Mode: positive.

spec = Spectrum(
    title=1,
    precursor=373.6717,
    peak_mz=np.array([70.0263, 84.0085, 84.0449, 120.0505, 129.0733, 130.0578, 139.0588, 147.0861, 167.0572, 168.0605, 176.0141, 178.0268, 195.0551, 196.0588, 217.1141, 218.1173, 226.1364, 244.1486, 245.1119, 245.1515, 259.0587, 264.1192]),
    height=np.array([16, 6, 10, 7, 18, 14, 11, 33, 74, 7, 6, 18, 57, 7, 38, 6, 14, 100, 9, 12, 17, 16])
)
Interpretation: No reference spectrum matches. No confident formula. Small ions: 84.0449 C4H6NO+, 84.0085 C3H2NO2+. Retention 159 s.

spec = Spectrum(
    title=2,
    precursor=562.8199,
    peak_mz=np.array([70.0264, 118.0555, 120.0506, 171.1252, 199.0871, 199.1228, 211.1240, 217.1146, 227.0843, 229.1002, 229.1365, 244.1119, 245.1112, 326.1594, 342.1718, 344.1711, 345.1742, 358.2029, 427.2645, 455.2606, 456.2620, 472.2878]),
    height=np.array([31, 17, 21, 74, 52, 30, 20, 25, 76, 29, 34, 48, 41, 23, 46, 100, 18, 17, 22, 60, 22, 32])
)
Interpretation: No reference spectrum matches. No confident formula. Retention 207 s.

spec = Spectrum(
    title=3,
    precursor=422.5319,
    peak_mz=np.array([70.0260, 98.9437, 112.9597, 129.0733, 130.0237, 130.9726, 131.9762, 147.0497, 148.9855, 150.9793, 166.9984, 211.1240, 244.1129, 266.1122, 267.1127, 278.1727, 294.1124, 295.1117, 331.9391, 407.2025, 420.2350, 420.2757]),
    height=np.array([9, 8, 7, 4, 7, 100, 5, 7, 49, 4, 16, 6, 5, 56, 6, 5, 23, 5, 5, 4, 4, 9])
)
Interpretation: Reads as inorganic or metal-containing ion. Retention 262 s.

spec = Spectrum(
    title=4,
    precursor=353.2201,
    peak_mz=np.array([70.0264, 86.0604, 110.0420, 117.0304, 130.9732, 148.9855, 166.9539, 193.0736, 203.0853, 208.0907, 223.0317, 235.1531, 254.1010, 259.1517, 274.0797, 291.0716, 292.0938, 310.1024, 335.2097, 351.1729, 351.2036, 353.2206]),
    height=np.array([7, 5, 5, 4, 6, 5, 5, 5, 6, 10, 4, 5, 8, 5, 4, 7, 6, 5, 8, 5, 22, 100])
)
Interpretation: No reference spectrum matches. No confident formula. Losses from the precursor: H2O to 335.2097. Small ions: 86.0604 C4H8NO+. Retention 246 s.

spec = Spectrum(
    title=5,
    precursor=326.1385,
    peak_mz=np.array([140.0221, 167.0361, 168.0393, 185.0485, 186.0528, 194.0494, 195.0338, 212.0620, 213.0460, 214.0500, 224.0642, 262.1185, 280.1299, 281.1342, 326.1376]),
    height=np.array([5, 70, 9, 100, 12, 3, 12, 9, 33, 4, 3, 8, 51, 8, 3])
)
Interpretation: Ion C19H20NO4+, likely [M+H]+ of C19H19NO4; structure open. Retention 277 s.

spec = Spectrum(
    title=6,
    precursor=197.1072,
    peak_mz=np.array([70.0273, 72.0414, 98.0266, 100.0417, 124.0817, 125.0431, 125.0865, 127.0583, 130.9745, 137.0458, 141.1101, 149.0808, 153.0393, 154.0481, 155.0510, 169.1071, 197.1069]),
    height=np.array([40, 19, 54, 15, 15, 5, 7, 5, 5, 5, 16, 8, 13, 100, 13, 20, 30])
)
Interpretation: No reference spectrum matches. No confident formula. Retention 322 s.

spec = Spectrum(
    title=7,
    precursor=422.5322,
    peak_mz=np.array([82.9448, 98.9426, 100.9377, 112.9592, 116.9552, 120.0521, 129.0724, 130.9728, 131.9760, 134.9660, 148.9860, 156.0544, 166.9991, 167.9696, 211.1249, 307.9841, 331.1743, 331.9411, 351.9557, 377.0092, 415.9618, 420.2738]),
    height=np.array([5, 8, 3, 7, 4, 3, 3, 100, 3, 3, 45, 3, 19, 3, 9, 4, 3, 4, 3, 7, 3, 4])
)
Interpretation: Reads as inorganic or metal-containing ion. Retention 296 s.

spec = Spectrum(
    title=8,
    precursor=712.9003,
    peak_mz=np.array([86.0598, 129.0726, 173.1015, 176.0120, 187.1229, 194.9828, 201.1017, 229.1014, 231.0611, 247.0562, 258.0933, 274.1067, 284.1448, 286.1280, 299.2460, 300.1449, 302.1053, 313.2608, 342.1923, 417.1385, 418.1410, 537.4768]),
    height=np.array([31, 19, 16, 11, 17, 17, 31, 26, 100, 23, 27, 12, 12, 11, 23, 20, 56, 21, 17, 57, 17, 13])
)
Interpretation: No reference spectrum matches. No confident formula. Small ions: 86.0598 C4H8NO+. Retention 329 s.

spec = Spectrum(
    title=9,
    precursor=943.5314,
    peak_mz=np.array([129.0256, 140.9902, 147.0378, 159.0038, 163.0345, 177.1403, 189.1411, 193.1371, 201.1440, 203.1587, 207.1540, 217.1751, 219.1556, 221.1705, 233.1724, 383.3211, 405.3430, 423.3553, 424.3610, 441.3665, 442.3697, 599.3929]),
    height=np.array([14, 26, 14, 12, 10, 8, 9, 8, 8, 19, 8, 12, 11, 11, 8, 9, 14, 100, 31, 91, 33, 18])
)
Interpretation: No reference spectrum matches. No confident formula. Retention 250 s.

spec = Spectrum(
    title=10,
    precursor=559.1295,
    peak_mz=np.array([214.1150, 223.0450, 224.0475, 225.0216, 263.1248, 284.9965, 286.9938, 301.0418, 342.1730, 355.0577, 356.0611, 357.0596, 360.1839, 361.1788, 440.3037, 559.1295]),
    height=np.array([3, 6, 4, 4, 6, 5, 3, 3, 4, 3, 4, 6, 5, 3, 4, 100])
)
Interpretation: Best ion formula, uncertain: C26H25ClN6NaO3S+. A better scan would help confirm this. Retention 374 s.
Possible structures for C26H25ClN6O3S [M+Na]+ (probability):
  N#CCCN(C1CCCC1)S(=O)(=O)c1ccc(Nc2ncc3c(n2)-c2ccc(Cl)cc2NC(=O)C3)cc1, p=0.08
  [C-]#[N+]CCN(C1CCCC1)S(=O)(=O)c1ccc(Nc2ncc3c(n2)-c2ccc(Cl)cc2NC(=O)C3)cc1, p=0.03
  none of these, p=0.89

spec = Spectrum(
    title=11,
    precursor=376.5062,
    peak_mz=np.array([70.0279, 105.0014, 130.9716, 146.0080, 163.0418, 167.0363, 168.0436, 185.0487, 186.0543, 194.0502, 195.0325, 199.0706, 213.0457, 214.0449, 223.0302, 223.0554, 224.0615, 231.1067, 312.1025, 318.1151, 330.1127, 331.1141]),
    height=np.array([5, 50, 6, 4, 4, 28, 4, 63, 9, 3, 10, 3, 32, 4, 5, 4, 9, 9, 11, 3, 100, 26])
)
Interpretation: Reads as inorganic or metal-containing ion. A better scan would help confirm this. Retention 244 s.

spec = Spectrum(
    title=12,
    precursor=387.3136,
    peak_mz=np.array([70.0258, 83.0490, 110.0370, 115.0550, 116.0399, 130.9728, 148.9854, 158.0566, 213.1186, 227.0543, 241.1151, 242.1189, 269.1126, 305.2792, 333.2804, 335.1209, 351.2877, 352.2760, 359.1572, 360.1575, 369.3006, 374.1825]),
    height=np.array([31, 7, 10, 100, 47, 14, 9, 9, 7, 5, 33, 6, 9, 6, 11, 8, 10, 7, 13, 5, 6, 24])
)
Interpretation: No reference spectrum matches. No confident formula. Losses from the precursor: 3 H2O to 333.2804. Small ions: 83.0490 C5H7O+. Retention 270 s.

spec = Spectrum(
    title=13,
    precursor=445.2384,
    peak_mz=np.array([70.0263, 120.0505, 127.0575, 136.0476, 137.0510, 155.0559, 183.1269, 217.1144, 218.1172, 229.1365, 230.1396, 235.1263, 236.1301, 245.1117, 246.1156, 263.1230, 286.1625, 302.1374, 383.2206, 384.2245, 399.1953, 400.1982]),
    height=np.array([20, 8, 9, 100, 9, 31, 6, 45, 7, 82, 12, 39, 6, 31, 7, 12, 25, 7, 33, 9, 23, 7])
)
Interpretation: Likely magnesium adduct ion: MgC17H38N2O8Na+. Retention 206 s.

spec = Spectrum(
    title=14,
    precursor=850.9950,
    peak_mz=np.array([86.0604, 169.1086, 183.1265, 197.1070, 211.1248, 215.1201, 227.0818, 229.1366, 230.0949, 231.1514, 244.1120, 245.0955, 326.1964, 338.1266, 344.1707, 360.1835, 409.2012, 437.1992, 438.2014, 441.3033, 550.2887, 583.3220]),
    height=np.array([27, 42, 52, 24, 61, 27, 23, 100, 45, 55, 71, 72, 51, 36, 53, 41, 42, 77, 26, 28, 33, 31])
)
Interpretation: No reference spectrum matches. No confident formula. Small ions: 169.1086 C7H13N4O+, 86.0604 C4H8NO+. Retention 227 s.

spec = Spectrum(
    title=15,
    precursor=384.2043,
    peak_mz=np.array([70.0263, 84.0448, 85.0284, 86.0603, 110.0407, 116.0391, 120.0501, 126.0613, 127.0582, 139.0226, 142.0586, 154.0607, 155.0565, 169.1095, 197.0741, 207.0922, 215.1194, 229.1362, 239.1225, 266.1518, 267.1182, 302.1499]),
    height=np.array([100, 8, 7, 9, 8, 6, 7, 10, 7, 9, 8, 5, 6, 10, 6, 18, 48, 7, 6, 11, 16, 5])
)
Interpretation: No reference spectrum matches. No confident formula. Small ions: 86.0603 C4H8NO+, 85.0284 C4H5O2+, 84.0448 C4H6NO+. Retention 210 s.

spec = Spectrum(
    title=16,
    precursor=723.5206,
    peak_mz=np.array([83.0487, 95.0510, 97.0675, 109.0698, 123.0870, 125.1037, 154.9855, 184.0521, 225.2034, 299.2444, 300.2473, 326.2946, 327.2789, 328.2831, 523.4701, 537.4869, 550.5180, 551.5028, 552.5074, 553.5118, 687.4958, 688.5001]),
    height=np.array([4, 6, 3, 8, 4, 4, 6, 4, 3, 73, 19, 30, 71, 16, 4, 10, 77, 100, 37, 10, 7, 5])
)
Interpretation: Best ion formula, uncertain: C38H76O10P+. A better scan would help confirm this. Retention 372 s.

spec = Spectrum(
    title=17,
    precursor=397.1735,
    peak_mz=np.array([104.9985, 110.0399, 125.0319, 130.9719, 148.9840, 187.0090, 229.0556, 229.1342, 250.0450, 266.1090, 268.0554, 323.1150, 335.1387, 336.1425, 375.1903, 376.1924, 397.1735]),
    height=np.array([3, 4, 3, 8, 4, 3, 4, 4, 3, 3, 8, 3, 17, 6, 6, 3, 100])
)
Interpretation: Best ion formula, uncertain: C20H26N2NaO5+. A better scan would help confirm this. Retention 277 s.

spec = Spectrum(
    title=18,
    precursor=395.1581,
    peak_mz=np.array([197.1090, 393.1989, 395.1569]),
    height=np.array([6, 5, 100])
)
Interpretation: Best ion formula, uncertain: C20H24N2NaO5+. A better scan would help confirm this. Retention 337 s.

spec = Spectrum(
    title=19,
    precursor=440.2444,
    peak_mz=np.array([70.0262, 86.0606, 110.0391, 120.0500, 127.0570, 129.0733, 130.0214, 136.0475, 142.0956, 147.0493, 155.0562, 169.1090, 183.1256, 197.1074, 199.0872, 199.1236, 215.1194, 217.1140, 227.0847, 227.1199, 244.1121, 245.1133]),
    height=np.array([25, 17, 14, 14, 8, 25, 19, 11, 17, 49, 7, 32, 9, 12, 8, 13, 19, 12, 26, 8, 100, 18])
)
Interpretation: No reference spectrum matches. No confident formula. Small ions: 86.0606 C4H8NO+. Retention 168 s.

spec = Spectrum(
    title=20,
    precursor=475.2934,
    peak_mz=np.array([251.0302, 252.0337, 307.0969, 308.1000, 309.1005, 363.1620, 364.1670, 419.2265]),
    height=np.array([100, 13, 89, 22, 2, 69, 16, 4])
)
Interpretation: Best ion formula, uncertain: C26H35N8O+. This ion alone may not settle the call. Much of the strong signal is not assigned to this ion. Retention 342 s.

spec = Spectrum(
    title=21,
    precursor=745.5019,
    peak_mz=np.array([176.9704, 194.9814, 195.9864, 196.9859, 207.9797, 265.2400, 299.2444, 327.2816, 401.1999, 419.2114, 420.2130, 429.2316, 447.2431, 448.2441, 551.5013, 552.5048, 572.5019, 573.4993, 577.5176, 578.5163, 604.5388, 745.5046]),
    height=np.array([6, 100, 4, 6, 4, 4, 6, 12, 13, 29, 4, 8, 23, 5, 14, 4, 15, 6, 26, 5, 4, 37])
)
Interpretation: Best ion formula, uncertain: C38H75NaO10P+. Retention 365 s.

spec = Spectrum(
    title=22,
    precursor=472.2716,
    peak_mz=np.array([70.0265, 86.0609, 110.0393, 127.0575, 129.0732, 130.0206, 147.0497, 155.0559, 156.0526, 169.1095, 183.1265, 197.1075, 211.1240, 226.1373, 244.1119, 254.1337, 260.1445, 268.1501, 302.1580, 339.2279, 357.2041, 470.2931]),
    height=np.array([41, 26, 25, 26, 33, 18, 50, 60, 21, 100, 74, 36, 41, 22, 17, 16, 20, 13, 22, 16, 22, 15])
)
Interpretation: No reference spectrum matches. No confident formula. Retention 150 s.

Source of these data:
Source given for the study: Skin microbe isolates
MS platform: impact HD
Run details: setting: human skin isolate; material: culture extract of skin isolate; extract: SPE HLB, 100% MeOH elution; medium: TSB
Study: Human Skin Microbiome Isolates
Keywords: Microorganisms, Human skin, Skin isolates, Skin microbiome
